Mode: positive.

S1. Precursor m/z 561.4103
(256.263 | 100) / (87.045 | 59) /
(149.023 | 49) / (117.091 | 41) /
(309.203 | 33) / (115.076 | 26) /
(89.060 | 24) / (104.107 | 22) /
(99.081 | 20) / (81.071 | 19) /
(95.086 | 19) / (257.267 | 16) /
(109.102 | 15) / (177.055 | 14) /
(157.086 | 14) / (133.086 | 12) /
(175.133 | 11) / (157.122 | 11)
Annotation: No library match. Formula: undetermined. Small ions: 117.091 C6H13O2+, 115.076 C6H11O2+, 109.102 C8H13+, 104.107 C5H14NO+, 99.081 C6H11O+, 95.086 C7H11+, 89.060 C4H9O2+, 87.045 C4H7O2+, 81.071 C6H9+. Elutes at 1942 s.

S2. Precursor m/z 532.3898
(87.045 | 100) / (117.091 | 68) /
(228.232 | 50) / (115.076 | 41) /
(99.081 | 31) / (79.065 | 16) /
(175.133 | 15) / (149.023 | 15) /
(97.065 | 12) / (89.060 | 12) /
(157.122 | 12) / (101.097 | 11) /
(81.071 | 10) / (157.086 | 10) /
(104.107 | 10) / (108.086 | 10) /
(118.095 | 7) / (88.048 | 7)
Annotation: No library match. Formula: undetermined. Small ions: 117.091 C6H13O2+, 115.076 C6H11O2+, 104.107 C5H14NO+, 101.097 C6H13O+, 99.081 C6H11O+, 97.065 C6H9O+, 89.060 C4H9O2+, 87.045 C4H7O2+, 81.071 C6H9+. Elutes at 1944 s.

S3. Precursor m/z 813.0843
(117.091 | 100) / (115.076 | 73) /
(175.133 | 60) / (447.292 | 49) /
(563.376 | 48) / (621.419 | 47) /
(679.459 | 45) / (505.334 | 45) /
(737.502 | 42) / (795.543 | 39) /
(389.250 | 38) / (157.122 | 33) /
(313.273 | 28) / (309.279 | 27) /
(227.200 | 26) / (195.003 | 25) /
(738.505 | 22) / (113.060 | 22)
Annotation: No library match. Formula: undetermined. Small ions: 117.091 C6H13O2+, 115.076 C6H11O2+, 113.060 C6H9O2+. Elutes at 1943 s.

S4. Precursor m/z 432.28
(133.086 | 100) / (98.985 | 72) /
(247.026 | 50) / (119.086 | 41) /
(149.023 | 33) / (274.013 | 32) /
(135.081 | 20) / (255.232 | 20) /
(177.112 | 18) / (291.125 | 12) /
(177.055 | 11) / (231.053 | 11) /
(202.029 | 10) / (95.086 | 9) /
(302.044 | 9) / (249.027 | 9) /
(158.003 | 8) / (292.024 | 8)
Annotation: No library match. Formula: undetermined. Small ions: 119.086 C9H11+, 95.086 C7H11+. Elutes at 1943 s.

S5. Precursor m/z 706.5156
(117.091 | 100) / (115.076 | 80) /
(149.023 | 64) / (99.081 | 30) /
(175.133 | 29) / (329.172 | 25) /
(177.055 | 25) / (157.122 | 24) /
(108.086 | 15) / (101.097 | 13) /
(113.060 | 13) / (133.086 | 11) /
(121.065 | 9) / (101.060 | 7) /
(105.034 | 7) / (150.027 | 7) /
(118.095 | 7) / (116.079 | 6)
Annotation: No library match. Formula: undetermined. Small ions: 121.065 C8H9O+, 117.091 C6H13O2+, 115.076 C6H11O2+, 113.060 C6H9O2+, 101.097 C6H13O+, 101.060 C5H9O2+, 99.081 C6H11O+. Elutes at 1943 s.

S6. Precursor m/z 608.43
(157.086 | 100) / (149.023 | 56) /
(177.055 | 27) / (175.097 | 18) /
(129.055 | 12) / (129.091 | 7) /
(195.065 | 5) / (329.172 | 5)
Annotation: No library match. Formula: undetermined. Small ions: 129.091 C7H13O2+, 129.055 C6H9O3+. Elutes at 1942 s.

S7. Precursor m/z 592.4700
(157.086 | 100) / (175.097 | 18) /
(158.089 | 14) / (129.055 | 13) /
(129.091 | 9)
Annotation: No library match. Formula: undetermined. Small ions: 129.091 C7H13O2+, 129.055 C6H9O3+. Elutes at 1942 s.

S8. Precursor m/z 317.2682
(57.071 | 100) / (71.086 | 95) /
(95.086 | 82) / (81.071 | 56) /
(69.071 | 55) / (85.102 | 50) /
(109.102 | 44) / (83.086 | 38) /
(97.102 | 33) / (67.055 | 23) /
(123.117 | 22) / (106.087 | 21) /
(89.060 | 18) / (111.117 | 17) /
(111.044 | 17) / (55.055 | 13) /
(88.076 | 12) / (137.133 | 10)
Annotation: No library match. Formula: undetermined. Small ions: 111.117 C8H15+, 111.044 C6H7O2+, 109.102 C8H13+, 106.087 C4H12NO2+, 97.102 C7H13+, 95.086 C7H11+, 89.060 C4H9O2+, 88.076 C4H10NO+, 85.102 C6H13+, 83.086 C6H11+, 81.071 C6H9+, 71.086 C5H11+, 69.071 C5H9+, 67.055 C5H7+. Elutes at 1943 s.

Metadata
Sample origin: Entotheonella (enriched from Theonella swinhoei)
MS platform: Q Exactive
Study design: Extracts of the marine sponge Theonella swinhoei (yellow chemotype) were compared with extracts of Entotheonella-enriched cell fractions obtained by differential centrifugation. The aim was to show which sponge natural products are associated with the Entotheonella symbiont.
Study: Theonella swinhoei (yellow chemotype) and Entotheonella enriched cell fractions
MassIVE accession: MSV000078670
